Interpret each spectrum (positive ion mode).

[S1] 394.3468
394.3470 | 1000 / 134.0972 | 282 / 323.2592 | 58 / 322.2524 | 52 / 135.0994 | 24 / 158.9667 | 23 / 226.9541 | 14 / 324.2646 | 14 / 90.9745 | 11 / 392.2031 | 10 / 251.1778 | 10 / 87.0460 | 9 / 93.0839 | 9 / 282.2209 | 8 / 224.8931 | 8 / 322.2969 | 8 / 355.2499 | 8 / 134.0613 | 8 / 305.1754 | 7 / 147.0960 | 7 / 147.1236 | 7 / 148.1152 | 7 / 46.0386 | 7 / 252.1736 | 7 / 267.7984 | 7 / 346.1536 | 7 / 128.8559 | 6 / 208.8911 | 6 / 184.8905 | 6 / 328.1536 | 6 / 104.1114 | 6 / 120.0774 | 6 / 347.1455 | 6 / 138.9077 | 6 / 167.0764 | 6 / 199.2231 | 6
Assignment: C28H44N+; most likely C28H43N as [M+H]+. No structure assigned. This scan alone may not settle the call. Retention 605 s.
Fragment ions: m/z 394.3470 precursor | m/z 322.2524 C23H32N+ (loss of C5H12) | m/z 134.0972 C9H12N+
Candidates for C28H43N [M+H]+, with the chance of each: DODPA, CC(C)(C)CC(C)(C)c1ccc(Nc2ccc(C(C)(C)CC(C)(C)C)cc2)cc1 (0.30) | CCC(C)CC(C)(C)c1ccc(Nc2ccc(C(C)(C)CC(C)(C)C)cc2)cc1 (0.07) | not listed (0.63)

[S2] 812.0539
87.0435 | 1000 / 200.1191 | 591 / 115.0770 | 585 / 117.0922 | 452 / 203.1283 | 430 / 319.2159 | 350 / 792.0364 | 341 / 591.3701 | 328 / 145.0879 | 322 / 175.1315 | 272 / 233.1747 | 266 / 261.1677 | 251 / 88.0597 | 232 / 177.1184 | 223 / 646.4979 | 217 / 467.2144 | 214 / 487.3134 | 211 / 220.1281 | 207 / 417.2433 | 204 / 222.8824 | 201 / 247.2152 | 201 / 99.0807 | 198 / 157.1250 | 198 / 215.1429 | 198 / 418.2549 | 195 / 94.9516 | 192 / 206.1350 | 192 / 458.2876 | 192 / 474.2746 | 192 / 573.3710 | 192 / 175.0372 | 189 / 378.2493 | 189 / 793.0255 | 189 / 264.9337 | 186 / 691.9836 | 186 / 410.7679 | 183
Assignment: Low-mass fragments fit 115.0770 C6H11O2+, 87.0435 C4H7O2+. Retention 606 s.

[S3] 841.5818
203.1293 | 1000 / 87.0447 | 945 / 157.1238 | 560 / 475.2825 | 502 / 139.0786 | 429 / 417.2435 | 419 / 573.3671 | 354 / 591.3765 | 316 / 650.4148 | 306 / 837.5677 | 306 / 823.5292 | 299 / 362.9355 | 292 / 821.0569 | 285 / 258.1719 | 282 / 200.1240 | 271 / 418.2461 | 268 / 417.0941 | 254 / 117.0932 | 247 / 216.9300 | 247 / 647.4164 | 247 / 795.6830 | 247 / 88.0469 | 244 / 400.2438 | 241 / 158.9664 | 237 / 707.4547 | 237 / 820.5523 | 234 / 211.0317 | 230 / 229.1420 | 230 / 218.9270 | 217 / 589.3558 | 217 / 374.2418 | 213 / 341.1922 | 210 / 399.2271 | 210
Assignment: Low-mass fragments fit 157.1238 C9H17O2+, 87.0447 C4H7O2+. Retention 616 s.

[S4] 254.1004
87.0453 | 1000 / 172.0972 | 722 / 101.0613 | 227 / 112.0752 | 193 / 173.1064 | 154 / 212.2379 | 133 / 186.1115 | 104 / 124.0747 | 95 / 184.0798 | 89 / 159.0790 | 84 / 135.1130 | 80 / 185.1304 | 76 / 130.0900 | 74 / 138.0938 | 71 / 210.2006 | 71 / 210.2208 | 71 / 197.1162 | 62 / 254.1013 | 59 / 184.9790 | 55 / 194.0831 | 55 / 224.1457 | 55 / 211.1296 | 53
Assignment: Tentatively 2-[acetyl(2-acetyloxyethyl)amino]ethyl acetate, CC(=O)OCCN(CCOC(C)=O)C(C)=O or a related isomer (C10H17NO5, [M+Na]+). Retention 621 s.
Fragment ions: m/z 254.1013 precursor | m/z 194.0831 C10H12NO3+ (loss of H5NaO2) | m/z 172.0972 C8H14NO3+ (loss of C2H3NaO2) | m/z 159.0790 C9H12NaO+ (loss of CH5NO4) | m/z 101.0613 C5H9O2+ | m/z 87.0453 C4H7O2+
Candidates for C10H17NO5 [M+Na]+, with the chance of each: 2-[acetyl(2-acetyloxyethyl)amino]ethyl acetate, CC(=O)OCCN(CCOC(C)=O)C(C)=O (0.36) | not listed (0.64)

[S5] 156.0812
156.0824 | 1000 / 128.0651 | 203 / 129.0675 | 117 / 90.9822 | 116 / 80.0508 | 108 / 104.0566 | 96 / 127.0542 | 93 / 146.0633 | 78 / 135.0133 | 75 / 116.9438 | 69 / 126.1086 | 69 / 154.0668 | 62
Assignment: Ion formula C11H10N+; adduct and structure open. This scan alone may not settle the call. Retention 637 s.

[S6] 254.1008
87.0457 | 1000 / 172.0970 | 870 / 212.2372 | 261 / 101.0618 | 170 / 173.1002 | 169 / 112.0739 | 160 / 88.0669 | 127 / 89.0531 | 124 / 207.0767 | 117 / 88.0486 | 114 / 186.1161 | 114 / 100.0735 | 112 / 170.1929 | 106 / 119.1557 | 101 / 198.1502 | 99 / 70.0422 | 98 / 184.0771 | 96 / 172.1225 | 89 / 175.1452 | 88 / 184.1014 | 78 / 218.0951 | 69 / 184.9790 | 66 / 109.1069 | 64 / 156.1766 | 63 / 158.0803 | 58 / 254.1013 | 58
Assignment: C10H17NNaO5+; most likely C10H17NO5 as [M+Na]+. No structure assigned. Class: Carboxylic acids and derivatives. This scan alone may not settle the call. Retention 653 s.
Fragment ions: m/z 254.1013 precursor | m/z 172.0970 C8H14NO3+ (loss of C2H3NaO2) | m/z 112.0739 C4H11NNaO+ | m/z 87.0457 C4H7O2+
Candidates for C10H17NO5 [M+Na]+, with the chance of each: 2-[acetyl(2-acetyloxyethyl)amino]ethyl acetate, CC(=O)OCCN(CCOC(C)=O)C(C)=O (0.37) | not listed (0.63)

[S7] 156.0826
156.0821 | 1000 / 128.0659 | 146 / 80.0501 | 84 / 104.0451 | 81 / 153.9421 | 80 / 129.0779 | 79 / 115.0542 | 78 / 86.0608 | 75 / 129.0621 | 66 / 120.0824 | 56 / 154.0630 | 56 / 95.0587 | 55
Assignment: Best ion formula, uncertain: C11H10N+. This scan alone may not settle the call. Retention 669 s.

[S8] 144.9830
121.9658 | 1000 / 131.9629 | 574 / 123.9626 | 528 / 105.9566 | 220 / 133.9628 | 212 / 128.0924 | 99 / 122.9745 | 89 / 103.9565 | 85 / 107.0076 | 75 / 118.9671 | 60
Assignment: Likely inorganic or metal-containing ion. Retention 679 s.

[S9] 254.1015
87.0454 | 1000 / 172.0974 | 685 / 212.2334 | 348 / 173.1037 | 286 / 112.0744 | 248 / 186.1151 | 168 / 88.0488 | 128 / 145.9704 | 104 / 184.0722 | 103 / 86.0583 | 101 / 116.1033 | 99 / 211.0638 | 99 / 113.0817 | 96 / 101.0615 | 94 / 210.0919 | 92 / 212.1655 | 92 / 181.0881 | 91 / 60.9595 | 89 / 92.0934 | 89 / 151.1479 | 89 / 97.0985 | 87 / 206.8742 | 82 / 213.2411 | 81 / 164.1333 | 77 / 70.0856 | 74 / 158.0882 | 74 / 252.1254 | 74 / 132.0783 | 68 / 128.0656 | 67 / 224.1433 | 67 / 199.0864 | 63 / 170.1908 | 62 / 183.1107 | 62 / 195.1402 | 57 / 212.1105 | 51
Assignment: Best ion formula, uncertain: C10H17NNaO5+. Class: Carboxylic acids and derivatives. This scan alone may not settle the call. Retention 685 s.
Fragment ions: m/z 181.0881 C10H13O3+ (loss of H4NNaO2) | m/z 172.0974 C8H14NO3+ (loss of C2H3NaO2) | m/z 132.0783 C7H11NNa+ | m/z 101.0615 C5H9O2+ | m/z 87.0454 C4H7O2+

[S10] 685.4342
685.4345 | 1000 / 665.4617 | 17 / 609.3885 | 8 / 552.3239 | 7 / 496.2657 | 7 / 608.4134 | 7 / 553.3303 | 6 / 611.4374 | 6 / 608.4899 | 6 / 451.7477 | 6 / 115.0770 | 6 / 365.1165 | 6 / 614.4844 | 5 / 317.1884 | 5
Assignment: Best ion formula, uncertain: C42H63NaO4P+. This ion alone may not settle the call. Retention 687 s.

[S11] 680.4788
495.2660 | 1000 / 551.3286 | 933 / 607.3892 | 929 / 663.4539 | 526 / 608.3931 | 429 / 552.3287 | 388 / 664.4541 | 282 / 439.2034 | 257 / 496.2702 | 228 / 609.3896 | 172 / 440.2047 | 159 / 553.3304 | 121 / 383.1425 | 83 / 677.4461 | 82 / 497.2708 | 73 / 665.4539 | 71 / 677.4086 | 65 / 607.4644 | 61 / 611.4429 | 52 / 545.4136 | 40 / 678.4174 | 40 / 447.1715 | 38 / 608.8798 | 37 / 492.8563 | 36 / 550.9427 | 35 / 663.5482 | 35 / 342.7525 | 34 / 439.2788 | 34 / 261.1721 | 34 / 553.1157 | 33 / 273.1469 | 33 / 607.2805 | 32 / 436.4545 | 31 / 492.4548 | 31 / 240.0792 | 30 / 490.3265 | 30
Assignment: Best ion formula, uncertain: C42H67NO4P+. Class: Organic phosphoric acids and derivatives. Retention 689 s.
Fragment ions: m/z 664.4541 C41H63NO4P+ (loss of CH4) | m/z 663.4539 C42H64O4P+ (loss of NH3) | m/z 607.3892 C38H56O4P+ (loss of C4H11N) | m/z 552.3287 C33H47NO4P+ | m/z 551.3286 C34H48O4P+ | m/z 495.2660 C30H40O4P+ | m/z 439.2034 C26H32O4P+ | m/z 383.1425 C22H24O4P+

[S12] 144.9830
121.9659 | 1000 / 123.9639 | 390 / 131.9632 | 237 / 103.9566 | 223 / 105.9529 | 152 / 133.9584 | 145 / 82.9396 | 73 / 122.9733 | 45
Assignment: Likely inorganic or metal-containing ion. Retention 711 s.

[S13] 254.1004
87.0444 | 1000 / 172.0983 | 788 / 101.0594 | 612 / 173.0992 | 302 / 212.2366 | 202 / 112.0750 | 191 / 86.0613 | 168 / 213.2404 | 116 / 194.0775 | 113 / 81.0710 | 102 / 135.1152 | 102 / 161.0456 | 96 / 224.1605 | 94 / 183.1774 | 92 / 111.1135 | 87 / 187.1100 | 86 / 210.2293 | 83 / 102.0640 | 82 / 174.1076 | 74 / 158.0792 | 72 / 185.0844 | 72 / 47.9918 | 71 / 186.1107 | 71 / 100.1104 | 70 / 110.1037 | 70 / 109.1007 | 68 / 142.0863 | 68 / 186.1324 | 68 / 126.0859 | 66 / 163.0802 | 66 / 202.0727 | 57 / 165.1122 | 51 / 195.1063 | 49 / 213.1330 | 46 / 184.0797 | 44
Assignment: C10H17NNaO5+; most likely C10H17NO5 as [M+Na]+. No structure assigned. Class: Carboxylic acids and derivatives. This scan alone may not settle the call. Retention 715 s.
Fragment ions: m/z 202.0727 C8H12NO5+ (loss of C2H5Na) | m/z 194.0775 C8H13NNaO3+ (loss of C2H4O2) | m/z 172.0983 C8H14NO3+ (loss of C2H3NaO2) | m/z 161.0456 C6H9O5+ (loss of C4H8NNa) | m/z 158.0792 C5H13NNaO3+ (loss of C5H4O2) | m/z 142.0863 C7H12NO2+ | m/z 101.0594 C5H9O2+ | m/z 87.0444 C4H7O2+ | m/z 86.0613 C4H8NO+ | m/z 81.0710 C6H9+
Candidates for C10H17NO5 [M+Na]+, with the chance of each: 2-[acetyl(2-acetyloxyethyl)amino]ethyl acetate, CC(=O)OCCN(CCOC(C)=O)C(C)=O (0.37) | not listed (0.63)

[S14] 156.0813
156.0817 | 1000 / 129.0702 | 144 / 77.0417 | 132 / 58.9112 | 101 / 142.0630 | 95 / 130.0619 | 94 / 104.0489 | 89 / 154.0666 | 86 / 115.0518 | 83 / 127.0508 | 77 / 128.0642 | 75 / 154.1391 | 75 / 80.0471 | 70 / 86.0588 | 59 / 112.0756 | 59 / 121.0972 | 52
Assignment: Best ion formula, uncertain: C11H10N+. Retention 733 s.

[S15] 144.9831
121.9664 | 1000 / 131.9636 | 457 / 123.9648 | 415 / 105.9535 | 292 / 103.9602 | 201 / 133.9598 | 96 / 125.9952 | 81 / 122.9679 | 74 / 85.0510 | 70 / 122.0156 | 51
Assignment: Likely inorganic or metal-containing ion. Retention 743 s.

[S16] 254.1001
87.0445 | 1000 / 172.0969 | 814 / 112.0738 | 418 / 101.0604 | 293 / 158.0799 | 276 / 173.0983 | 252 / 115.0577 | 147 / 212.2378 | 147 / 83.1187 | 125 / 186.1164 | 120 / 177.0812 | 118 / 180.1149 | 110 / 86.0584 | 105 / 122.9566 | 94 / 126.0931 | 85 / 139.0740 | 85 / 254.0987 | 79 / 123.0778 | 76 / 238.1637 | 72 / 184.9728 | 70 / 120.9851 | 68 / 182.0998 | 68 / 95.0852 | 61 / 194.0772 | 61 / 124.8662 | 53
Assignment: [M+Na]+ of C10H17NO5; best candidate, uncertain: 2-[acetyl(2-acetyloxyethyl)amino]ethyl acetate, CC(=O)OCCN(CCOC(C)=O)C(C)=O. This scan alone may not settle the call. Retention 749 s.
Fragment ions: m/z 254.0987 precursor | m/z 194.0772 C8H13NNaO3+ (loss of C2H4O2) | m/z 172.0969 C8H14NO3+ (loss of C2H3NaO2) | m/z 126.0931 C7H12NO+ | m/z 123.0778 C6H12NaO+ | m/z 112.0738 C4H11NNaO+ | m/z 101.0604 C5H9O2+ | m/z 95.0852 C7H11+ | m/z 87.0445 C4H7O2+
Candidates for C10H17NO5 [M+Na]+, with the chance of each: 2-[acetyl(2-acetyloxyethyl)amino]ethyl acetate, CC(=O)OCCN(CCOC(C)=O)C(C)=O (0.59) | not listed (0.41)

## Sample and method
Sample origin: Homo sapiens
Acquired on: maXis
Sample: method: RPLC positive mode, maXis impact HD; material: breast milk
Project: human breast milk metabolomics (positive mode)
